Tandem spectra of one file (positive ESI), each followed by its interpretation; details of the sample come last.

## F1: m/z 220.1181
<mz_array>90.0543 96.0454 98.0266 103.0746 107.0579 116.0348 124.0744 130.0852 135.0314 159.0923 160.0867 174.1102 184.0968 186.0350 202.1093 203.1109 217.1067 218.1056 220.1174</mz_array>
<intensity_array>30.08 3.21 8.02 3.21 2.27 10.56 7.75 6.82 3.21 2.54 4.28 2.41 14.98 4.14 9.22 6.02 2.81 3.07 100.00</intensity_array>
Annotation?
[M+H]+ of C9H17NO5; best candidate, uncertain: pantothenic acid, CC(C)(CO)C(O)C(=O)NCCC(=O)O. A better scan would help confirm this. Estimated probability 0.53. Retention time: 0.9 min.
Peak assignments: 220.1174 C9H18NO5+ precursor; 184.0968 C9H14NO3+ (2 H2O lost); 130.0852 C6H12NO2+ (C3H6O3 lost); 116.0348 C4H6NO3+; 103.0746 C5H11O2+; 90.0543 C3H8NO2+
Ranked candidates for C9H17NO5 [M+H]+: pantothenic acid, CC(C)(CO)C(O)C(=O)NCCC(=O)O, p=0.53; none of these, p=0.47

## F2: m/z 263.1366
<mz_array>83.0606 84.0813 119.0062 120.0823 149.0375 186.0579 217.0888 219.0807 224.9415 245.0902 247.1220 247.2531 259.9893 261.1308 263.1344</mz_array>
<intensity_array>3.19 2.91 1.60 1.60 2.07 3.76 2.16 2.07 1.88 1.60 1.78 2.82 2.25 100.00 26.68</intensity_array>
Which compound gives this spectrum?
Best ion formula, uncertain: C12H20N2NaO3+. This ion alone may not settle the call. Retention time: 1.9 min.

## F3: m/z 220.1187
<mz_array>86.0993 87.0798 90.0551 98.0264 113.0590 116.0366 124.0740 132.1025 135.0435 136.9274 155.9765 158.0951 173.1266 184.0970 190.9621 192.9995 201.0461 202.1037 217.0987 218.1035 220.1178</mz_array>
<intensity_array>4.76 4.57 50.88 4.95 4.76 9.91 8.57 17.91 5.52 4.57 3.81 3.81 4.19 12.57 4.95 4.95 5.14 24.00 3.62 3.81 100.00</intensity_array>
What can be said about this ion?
Likely pantothenic acid, CC(C)(CO)C(O)C(=O)NCCC(=O)O (C9H17NO5, [M+H]+). Likely class: Organooxygen compounds. A better scan would help confirm this. Estimated probability 0.86. Retention time: 0.9 min.
Peak assignments: 220.1178 C9H18NO5+ precursor; 184.0970 C9H14NO3+ (2 H2O lost); 135.0435 C8H7O2+ (CH11NO3 lost); 132.1025 C6H14NO2+ (C3H4O3 lost); 113.0590 C6H9O2+; 90.0551 C3H8NO2+; 87.0798 C5H11O+
Ranked candidates for C9H17NO5 [M+H]+: pantothenic acid, CC(C)(CO)C(O)C(=O)NCCC(=O)O, p=0.86; none of these, p=0.14

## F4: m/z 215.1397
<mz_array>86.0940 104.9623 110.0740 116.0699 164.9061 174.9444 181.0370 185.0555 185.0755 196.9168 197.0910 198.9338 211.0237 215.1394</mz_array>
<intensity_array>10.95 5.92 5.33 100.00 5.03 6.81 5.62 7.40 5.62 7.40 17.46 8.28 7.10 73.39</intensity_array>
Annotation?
Likely formula C10H18N2O3 ([M+H]+, ion C10H19N2O3+). Likely class: Carboxylic acids and derivatives. A better scan would help confirm this. Estimated probability 0.87. Retention time: 0.8 min.
Peak assignments: 215.1394 C10H19N2O3+ precursor; 116.0699 C5H10NO2+ (C5H9NO lost)

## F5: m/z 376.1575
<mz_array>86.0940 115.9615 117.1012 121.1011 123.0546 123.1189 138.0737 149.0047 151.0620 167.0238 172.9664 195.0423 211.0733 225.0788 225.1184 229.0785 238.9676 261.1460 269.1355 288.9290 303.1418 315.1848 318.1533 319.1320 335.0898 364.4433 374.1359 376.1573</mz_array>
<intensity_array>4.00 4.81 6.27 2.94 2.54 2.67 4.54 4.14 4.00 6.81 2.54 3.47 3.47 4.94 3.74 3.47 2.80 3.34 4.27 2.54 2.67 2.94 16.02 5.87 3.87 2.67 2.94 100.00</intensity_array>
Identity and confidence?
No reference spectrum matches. Formula: undetermined. Low-mass fragments fit 121.1011 C9H13+, 117.1012 C5H13N2O+. Retention time: 2.3 min.

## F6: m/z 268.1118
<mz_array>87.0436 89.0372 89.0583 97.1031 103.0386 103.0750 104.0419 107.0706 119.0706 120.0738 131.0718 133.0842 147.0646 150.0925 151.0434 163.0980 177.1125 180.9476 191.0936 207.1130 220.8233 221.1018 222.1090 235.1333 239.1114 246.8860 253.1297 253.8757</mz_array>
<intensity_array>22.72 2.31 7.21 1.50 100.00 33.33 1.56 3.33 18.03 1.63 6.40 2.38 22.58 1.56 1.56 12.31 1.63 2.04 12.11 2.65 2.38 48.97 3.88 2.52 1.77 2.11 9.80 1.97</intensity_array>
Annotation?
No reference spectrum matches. Formula: undetermined. Low-mass fragments fit 103.0386 C4H7O3+, 87.0436 C4H7O2+. Retention time: 1.9 min.

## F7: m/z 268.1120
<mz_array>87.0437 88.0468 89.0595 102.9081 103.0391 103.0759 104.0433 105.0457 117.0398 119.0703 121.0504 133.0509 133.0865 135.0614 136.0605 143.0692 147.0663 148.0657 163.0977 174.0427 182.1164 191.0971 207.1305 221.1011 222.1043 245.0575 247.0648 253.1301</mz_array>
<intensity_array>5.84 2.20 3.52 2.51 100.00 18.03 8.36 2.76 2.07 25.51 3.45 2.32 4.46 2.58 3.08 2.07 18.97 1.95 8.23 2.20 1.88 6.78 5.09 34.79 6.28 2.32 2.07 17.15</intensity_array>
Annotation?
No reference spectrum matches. Formula: undetermined. Low-mass fragments fit 103.0759 C5H11O2+, 87.0437 C4H7O2+. Retention time: 1.9 min.

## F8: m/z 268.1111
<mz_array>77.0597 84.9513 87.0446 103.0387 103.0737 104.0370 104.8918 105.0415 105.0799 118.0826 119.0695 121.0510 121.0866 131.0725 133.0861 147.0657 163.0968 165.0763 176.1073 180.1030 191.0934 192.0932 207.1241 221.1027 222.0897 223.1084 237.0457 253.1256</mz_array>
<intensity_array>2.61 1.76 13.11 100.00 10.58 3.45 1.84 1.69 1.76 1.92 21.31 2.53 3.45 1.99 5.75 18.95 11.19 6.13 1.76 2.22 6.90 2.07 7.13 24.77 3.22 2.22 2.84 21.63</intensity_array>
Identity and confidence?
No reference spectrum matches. Formula: undetermined. Low-mass fragments fit 87.0446 C4H7O2+. Retention time: 1.9 min.

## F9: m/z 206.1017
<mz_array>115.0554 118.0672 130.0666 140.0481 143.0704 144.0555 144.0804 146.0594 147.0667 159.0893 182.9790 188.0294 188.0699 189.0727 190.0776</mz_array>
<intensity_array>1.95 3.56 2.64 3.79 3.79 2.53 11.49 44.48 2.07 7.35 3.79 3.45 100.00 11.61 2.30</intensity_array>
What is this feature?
Best ion formula, uncertain: C11H13N2O2+. The selected precursor is its M+1 isotope peak. Estimated probability 0.65. Retention time: 1.6 min.

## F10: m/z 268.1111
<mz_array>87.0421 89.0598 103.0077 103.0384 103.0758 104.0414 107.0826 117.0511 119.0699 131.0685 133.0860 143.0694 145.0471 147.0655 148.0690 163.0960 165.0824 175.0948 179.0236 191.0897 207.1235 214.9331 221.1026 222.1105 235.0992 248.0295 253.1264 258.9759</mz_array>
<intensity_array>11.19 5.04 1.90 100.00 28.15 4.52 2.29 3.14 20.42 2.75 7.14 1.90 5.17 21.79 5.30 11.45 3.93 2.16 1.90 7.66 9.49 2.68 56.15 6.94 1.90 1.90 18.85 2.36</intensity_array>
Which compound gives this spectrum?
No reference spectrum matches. Formula: undetermined. Low-mass fragments fit 103.0758 C5H11O2+, 89.0598 C4H9O2+. Retention time: 1.9 min.

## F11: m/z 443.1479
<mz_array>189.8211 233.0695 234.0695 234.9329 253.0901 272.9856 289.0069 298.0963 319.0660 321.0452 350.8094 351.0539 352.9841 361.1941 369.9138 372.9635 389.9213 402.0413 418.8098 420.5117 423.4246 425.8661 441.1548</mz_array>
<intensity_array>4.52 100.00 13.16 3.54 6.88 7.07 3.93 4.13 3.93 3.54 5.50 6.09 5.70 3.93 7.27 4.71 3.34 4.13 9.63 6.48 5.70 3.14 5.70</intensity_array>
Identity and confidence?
Likely Pyocyanin, C[n+]1c2ccccc2nc2c([O-])cccc21 (C13H10N2O, [2M+Na]+). This ion alone may not settle the call. Estimated probability 0.84. Retention time: 2.0 min.

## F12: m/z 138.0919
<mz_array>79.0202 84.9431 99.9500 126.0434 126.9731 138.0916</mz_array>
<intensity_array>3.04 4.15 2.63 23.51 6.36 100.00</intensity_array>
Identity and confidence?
Best ion formula, uncertain: C8H12NO+. A better scan would help confirm this. Retention time: 1.0 min.

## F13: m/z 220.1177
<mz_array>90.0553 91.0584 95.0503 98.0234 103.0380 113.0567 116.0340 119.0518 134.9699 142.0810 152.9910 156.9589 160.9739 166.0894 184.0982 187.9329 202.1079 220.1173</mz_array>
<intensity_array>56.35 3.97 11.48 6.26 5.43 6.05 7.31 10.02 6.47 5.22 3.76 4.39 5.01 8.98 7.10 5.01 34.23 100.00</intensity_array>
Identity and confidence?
Tentatively pantothenic acid, CC(C)(CO)C(O)C(=O)NCCC(=O)O or a related isomer (C9H17NO5, [M+H]+). Estimated probability 0.60. Retention time: 1.0 min.
Peak assignments: 220.1173 C9H18NO5+ precursor; 202.1079 C9H16NO4+ (H2O lost); 116.0340 C4H6NO3+; 103.0380 C4H7O3+; 98.0234 C4H4NO2+; 90.0553 C3H8NO2+
Ranked candidates for C9H17NO5 [M+H]+: pantothenic acid, CC(C)(CO)C(O)C(=O)NCCC(=O)O, p=0.39; none of these, p=0.61

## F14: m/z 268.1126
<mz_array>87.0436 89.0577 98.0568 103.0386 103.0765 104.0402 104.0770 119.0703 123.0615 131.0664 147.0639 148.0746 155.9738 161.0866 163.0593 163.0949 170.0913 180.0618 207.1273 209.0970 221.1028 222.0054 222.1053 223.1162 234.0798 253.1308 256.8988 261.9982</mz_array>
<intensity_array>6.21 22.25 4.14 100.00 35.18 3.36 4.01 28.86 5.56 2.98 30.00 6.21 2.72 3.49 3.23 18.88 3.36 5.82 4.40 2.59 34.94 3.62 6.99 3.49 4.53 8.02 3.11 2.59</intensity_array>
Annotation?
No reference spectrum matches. Formula: undetermined. Low-mass fragments fit 103.0386 C4H7O3+, 87.0436 C4H7O2+. Retention time: 2.0 min.

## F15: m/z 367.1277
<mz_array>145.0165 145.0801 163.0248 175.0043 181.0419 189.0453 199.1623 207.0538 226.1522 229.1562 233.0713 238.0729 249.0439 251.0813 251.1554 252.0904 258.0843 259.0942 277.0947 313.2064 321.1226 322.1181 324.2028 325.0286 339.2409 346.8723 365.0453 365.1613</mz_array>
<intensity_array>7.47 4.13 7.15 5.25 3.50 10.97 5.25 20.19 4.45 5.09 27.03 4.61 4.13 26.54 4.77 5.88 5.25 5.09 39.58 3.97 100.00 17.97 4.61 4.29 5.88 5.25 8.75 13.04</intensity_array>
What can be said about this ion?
Likely formula C20H18N2O5 ([M+H]+, ion C20H19N2O5+). A better scan would help confirm this. Estimated probability 0.76. Retention time: 2.2 min.
Peak assignments: 321.1226 C19H17N2O3+ (CH2O2 lost); 277.0947 C14H15NO5+•; 251.1554 C17H19N2+; 251.0813 C15H11N2O2+; 233.0713 C15H9N2O+; 207.0538 C13H7N2O+

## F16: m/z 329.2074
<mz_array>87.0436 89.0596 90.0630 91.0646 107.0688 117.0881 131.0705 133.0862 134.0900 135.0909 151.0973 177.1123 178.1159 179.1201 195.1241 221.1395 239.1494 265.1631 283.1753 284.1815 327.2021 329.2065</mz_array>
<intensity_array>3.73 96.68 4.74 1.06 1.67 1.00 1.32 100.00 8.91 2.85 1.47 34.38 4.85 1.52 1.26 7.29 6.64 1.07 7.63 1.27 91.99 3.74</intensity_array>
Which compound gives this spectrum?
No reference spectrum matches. Formula: undetermined. Low-mass fragments fit 133.0862 C6H13O3+, 89.0596 C4H9O2+. Retention time: 2.4 min.

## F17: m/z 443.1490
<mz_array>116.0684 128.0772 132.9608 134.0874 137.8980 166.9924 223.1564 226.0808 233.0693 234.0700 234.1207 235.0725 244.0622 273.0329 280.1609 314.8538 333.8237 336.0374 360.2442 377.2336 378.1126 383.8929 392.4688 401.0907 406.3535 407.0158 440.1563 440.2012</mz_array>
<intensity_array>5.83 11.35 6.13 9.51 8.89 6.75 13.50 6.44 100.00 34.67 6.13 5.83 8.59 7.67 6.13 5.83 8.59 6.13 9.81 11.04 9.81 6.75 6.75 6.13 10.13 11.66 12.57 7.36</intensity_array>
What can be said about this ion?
Ion formula C26H20N4NaO2+; adduct and structure open. This ion alone may not settle the call. Retention time: 2.0 min.

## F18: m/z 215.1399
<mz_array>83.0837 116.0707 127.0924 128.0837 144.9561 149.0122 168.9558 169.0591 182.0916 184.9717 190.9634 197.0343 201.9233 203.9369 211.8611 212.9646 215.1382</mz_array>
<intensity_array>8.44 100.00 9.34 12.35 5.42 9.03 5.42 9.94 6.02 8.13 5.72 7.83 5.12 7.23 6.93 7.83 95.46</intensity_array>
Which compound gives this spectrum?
Likely formula C10H18N2O3 ([M+H]+, ion C10H19N2O3+). Likely class: Carboxylic acids and derivatives. A better scan would help confirm this. Estimated probability 0.92. Retention time: 0.7 min.
Peak assignments: 215.1382 C10H19N2O3+ precursor; 116.0707 C5H10NO2+ (C5H9NO lost)

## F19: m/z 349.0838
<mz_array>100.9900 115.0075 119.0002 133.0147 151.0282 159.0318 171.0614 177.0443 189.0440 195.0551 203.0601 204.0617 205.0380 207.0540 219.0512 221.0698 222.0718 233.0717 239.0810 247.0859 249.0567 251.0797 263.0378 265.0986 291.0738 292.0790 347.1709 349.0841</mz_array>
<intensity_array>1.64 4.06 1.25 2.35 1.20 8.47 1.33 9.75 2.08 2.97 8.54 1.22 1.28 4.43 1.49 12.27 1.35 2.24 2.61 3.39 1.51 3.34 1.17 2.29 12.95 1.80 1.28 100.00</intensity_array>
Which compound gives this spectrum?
Likely metal adduct ion. Estimated probability 0.53. Retention time: 2.2 min.

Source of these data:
Organism or sample type: Homo sapiens
Mass spectrometer: maXis
Study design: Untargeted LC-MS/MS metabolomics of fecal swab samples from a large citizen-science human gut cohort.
Clinical group: unhealthy (not otherwise specified)
Material: feces
Extract: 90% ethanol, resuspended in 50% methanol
Dataset: AmericanGut3K dataset
MassIVE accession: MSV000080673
